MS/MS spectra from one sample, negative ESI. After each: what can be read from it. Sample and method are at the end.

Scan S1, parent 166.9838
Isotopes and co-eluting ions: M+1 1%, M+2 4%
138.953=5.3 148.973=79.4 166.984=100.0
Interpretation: Reads as iron adduct ion (FeC3H11O2S-). Eluted at 2484 s.

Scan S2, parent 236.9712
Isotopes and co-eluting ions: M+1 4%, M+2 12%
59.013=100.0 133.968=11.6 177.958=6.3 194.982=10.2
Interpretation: Fragments with one fitting formula: 59.013 C2H3O2-. Ranked ion formulas (unconfirmed): C6H5O8S- 0.84. Top candidate: [M-H]- of C6H6O8S. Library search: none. Eluted at 2495 s.

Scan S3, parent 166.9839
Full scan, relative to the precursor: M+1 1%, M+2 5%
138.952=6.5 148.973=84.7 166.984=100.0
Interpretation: Reads as iron adduct ion (FeC3H11O2S-). This scan alone may not settle the call. Eluted at 2492 s.

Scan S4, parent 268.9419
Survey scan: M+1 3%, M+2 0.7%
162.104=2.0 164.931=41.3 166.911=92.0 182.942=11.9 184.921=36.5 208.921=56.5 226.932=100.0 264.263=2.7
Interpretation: Likely inorganic or metal-containing ion. Eluted at 2477 s.

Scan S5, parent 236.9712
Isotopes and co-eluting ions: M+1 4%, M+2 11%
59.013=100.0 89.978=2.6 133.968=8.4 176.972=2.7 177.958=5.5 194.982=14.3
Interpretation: Fragments with one fitting formula: 59.013 C2H3O2-. Ranked ion formulas (unconfirmed): C6H5O8S- 0.89. Top candidate: [M-H]- of C6H6O8S. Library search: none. Eluted at 2450 s.

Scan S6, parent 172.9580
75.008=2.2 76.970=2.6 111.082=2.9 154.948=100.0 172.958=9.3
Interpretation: Likely inorganic or metal-containing ion. Eluted at 2459 s.

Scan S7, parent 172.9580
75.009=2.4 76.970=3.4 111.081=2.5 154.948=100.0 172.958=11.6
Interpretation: Likely inorganic or metal-containing ion. Eluted at 2497 s.

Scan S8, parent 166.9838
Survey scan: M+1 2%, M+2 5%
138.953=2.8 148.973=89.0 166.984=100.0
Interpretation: Likely inorganic or metal-containing ion. Eluted at 2469 s.

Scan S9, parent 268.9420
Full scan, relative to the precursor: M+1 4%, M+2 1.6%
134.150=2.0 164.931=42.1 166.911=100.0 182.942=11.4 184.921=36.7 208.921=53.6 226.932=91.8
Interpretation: Likely inorganic or metal-containing ion. Eluted at 2454 s.

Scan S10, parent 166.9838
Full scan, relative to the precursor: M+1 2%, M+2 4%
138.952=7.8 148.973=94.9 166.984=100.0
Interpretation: Reads as iron adduct ion (FeC3H11O2S-). Eluted at 2462 s.

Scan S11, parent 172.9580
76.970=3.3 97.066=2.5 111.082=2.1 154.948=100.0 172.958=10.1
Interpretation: Likely inorganic or metal-containing ion. Eluted at 2474 s.

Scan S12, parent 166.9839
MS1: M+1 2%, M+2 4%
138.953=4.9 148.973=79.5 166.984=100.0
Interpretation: Reads as iron adduct ion (FeC3H11O2S-). This scan alone may not settle the call. Eluted at 2447 s.

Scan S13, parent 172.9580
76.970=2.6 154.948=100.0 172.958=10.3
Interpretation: Likely inorganic or metal-containing ion. Eluted at 2482 s.

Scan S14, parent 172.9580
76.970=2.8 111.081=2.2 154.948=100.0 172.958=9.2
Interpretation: Likely inorganic or metal-containing ion. Eluted at 2467 s.

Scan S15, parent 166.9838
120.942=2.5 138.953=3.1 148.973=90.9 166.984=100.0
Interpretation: Reads as iron adduct ion (FeC3H11O2S-). Eluted at 2454 s.

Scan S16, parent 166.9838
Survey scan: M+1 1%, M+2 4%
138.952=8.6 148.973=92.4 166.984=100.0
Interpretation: Reads as iron adduct ion (FeC3H11O2S-). Eluted at 2477 s.

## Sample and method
Sample origin: Mus musculus
Mass spectrometer: Thermo Exactive Plus Orbitrap
Method: HILIC, negative mode
Treatment: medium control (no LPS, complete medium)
Material: bone marrow-derived macrophages
Genotype: wild type
Time: 9 h
Sample: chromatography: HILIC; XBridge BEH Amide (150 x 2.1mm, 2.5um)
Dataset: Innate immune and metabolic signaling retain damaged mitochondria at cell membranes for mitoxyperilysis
